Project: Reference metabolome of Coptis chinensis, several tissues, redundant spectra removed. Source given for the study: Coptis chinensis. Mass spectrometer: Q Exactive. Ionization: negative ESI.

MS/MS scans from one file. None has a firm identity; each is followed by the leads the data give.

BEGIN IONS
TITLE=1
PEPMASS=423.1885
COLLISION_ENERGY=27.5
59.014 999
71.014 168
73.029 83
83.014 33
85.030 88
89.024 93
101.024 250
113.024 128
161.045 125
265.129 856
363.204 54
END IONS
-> Ion formula probably C18H31O11-.
Annotated peaks: 59.014 = C2H3O2- | 71.014 = C3H3O2- | 73.029 = C3H5O2- | 85.030 = C4H5O2- | 89.024 = C3H5O3- | 101.024 = C4H5O3- | 113.024 = C5H5O3- | 161.045 = C6H9O5- | 265.129 = C11H21O7-

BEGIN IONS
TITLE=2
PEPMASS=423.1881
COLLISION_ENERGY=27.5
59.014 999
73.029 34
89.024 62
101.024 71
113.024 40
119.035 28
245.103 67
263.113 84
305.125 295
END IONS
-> Ion formula probably C18H31O11-.
Annotated peaks: 59.014 = C2H3O2- | 89.024 = C3H5O3- | 101.024 = C4H5O3- | 113.024 = C5H5O3- | 245.103 = C11H17O6- | 263.113 = C11H19O7- | 305.125 = C13H21O8-

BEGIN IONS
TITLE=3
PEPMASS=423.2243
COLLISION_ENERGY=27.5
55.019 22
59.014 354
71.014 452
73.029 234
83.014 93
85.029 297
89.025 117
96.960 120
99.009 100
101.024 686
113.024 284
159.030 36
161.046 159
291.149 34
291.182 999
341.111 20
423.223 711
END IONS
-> [M-H]- of C19H36O10; a weak lead is CCCCCCCCOC1OC(COC2OCC(O)C(O)C2O)C(O)C(O)C1O or something close to it. Class: Fatty Acyls.
Annotated peaks: 59.014 = C2H3O2- | 71.014 = C3H3O2- | 73.029 = C3H5O2- | 83.014 = C4H3O2- | 85.029 = C4H5O2- | 89.025 = C3H5O3- | 99.009 = C4H3O3- | 101.024 = C4H5O3- | 113.024 = C5H5O3- | 161.046 = C6H9O5- | 291.182 = C14H27O6- | 423.223 = C19H35O10- precursor

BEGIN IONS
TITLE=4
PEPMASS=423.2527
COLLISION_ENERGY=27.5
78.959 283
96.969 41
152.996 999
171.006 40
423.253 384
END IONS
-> A weak lead: LPA 17:0, C20H41O7P, [M-H]-.
Annotated peaks: 78.959 = O3P- | 96.969 = H2O4P- | 152.996 = C3H6O5P- | 171.006 = C3H8O6P- | 423.253 = C20H40O7P- precursor

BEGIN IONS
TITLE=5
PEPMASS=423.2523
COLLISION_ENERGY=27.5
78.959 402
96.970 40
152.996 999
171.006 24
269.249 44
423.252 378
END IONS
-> A weak lead: LPA 17:0, C20H41O7P, [M-H]-.
Annotated peaks: 78.959 = O3P- | 96.970 = H2O4P- | 152.996 = C3H6O5P- | 269.249 = C17H33O2- | 423.252 = C20H40O7P- precursor

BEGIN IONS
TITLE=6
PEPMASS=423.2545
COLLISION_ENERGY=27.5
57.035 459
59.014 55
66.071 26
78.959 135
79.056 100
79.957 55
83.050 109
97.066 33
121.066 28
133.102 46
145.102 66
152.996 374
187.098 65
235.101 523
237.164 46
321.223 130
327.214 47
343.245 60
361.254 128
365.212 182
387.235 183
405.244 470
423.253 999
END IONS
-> Ion formula probably C27H35O4-.
Annotated peaks: 57.035 = C3H5O- | 59.014 = C2H3O2- | 79.056 = C6H7- | 83.050 = C5H7O- | 97.066 = C6H9O- | 121.066 = C8H9O- | 133.102 = C10H13- | 145.102 = C11H13- | 187.098 = C9H15O4- | 321.223 = C23H29O- | 361.254 = C26H33O- (loss of CH2O3) | 365.212 = C24H29O3- (loss of C3H6O) | 387.235 = C27H31O2- (loss of 2 H2O) | 405.244 = C27H33O3- (loss of H2O) | 423.253 = C27H35O4- precursor

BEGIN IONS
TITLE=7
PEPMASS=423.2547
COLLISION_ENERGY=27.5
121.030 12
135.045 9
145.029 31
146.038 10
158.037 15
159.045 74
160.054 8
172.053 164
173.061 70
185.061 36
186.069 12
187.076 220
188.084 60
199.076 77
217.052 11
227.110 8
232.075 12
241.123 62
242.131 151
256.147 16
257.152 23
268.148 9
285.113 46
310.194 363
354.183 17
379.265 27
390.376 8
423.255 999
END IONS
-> Likely formula C27H36O4 ([M-H]-, ion C27H35O4-). Class: Prenol lipids.
Annotated peaks: 145.029 = C9H5O2- | 159.045 = C10H7O2- | 172.053 = C11H8O2-• | 173.061 = C11H9O2- | 185.061 = C12H9O2- | 187.076 = C12H11O2- | 188.084 = C12H12O2-• | 199.076 = C13H11O2- | 241.123 = C16H17O2- | 242.131 = C16H18O2-• | 285.113 = C17H17O4- | 310.194 = C21H26O2-• | 379.265 = C26H35O2- (loss of CO2) | 423.255 = C27H35O4- precursor
Structure candidates for C27H36O4 [M-H]-, most likely first: Sargachromenol, CC(C)=CCCC(=CCCC(C)=CCCC1(C)C=Cc2cc(O)cc(C)c2O1)C(=O)O (29%) | CC(C)=CCCC(=CCCC(C)=CCCC(C)=CCC1=CC(=O)C=C(C)C1=O)C(=O)O (11%) | CC(C)=CCCC(=CCCC(C)=CCCC(C)=CCC1=CC(=O)C(C)=CC1=O)C(=O)O (9%) | CC(=CCCC(C)=CCCC1(C)C=Cc2cc(O)cc(C)c2O1)CCC=C(C)C(=O)O (4%) | not listed (47%)

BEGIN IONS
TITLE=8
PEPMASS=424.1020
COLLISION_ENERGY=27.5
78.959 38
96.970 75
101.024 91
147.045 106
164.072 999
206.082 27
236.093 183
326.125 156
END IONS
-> Ranked ion formulas (unconfirmed): C15H23NO11P- (100% of fragment height). Mass differences fit H3PO4 to 326.125. Small ions: 101.024 C4H5O3-.

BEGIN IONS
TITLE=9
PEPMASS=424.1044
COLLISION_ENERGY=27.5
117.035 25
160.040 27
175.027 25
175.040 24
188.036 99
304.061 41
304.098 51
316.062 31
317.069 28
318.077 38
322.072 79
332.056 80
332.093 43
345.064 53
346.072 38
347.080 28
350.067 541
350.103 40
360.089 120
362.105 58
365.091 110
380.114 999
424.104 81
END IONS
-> Ion formula probably C22H18NO8-.
Annotated peaks: 188.036 = C10H6NO3- | 304.061 = C18H10NO4- | 304.098 = C19H14NO3- | 322.072 = C18H12NO5- | 332.056 = C19H10NO5- (loss of C3H8O3) | 332.093 = C20H14NO4- (loss of C2H4O4) | 350.067 = C19H12NO6- (loss of C3H6O2) | 350.103 = C20H16NO5- (loss of C2H2O3) | 360.089 = C21H14NO5- (loss of CH2O2 + H2O) | 362.105 = C21H16NO5- (loss of CH2O3) | 365.091 = C20H15NO6-• | 380.114 = C21H18NO6- (loss of CO2) | 424.104 = C22H18NO8- precursor

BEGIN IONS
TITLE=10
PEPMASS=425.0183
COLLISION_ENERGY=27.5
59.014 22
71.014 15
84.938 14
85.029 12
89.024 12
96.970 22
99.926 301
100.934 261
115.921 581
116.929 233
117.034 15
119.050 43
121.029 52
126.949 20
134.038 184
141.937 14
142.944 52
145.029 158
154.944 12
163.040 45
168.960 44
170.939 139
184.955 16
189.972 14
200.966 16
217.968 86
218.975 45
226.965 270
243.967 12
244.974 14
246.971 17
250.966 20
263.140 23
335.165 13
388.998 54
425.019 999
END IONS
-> Reads as inorganic or metal-containing ion.

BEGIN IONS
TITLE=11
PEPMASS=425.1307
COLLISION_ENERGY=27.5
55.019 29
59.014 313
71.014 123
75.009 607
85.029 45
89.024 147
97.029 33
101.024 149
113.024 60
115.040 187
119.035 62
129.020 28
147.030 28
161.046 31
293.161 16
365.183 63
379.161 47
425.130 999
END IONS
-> Likely formula C16H26O13 ([M-H]-, ion C16H25O13-).
Annotated peaks: 55.019 = C3H3O- | 59.014 = C2H3O2- | 71.014 = C3H3O2- | 75.009 = C2H3O3- | 85.029 = C4H5O2- | 89.024 = C3H5O3- | 97.029 = C5H5O2- | 101.024 = C4H5O3- | 113.024 = C5H5O3- | 115.040 = C5H7O3- | 119.035 = C4H7O4- | 129.020 = C5H5O4- | 147.030 = C5H7O5- | 161.046 = C6H9O5- | 425.130 = C16H25O13- precursor

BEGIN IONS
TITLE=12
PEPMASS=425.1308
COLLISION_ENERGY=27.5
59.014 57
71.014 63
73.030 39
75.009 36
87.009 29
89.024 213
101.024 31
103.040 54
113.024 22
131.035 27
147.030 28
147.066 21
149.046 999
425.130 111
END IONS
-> Ranked ion formulas (unconfirmed): C16H25O13- (96% of fragment height); C17H21N4O9- (100% of fragment height). If C16H25O13-: peaks explained: 149.046 C5H9O5-, 103.040 C4H7O3-, 89.024 C3H5O3-, 71.014 C3H3O2-, 59.014 C2H3O2-.

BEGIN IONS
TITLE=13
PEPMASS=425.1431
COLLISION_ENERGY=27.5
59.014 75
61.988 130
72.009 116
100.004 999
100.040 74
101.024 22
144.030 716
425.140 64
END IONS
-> Small ions: 100.040 C4H6NO2-, 100.004 C3H2NO3-, 72.009 C2H2NO2-, 59.014 C2H3O2-.

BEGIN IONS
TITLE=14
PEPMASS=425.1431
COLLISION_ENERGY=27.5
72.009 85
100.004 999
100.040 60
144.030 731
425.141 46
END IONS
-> Small ions: 100.040 C4H6NO2-, 100.004 C3H2NO3-, 72.009 C2H2NO2-.

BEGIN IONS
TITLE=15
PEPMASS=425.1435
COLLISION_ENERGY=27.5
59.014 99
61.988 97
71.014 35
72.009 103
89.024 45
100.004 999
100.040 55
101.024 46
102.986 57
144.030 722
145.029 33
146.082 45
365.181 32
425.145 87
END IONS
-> Small ions: 100.040 C4H6NO2-, 100.004 C3H2NO3-, 72.009 C2H2NO2-, 59.014 C2H3O2-.

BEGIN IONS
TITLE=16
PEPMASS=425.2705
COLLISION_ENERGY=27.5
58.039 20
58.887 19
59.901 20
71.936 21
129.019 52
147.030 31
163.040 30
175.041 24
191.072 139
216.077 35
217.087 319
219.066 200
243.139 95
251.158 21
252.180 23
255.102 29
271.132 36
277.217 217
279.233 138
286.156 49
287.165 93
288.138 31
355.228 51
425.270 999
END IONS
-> Ion formula probably C27H37O4-.
Annotated peaks: 129.019 = C5H5O4- | 163.040 = C9H7O3- | 191.072 = C11H11O3- | 217.087 = C13H13O3- | 219.066 = C12H11O4- | 243.139 = C16H19O2- | 277.217 = C18H29O2- | 279.233 = C18H31O2- | 287.165 = C18H23O3- | 355.228 = C23H31O3- (loss of C4H6O) | 425.270 = C27H37O4- precursor
